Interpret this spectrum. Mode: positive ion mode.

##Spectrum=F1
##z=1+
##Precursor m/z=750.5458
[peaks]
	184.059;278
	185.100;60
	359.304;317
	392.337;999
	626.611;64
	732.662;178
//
Ion formula probably C43H77NO7P+. This scan alone may not settle the call. RT = 20.9 min

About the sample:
Species: Homo sapiens
Instrument: LTQ Orbitrap Velos
Sample: time: 48 h; material: cells; treatment: viral protein M plasmid; strain: HEK293T
Project: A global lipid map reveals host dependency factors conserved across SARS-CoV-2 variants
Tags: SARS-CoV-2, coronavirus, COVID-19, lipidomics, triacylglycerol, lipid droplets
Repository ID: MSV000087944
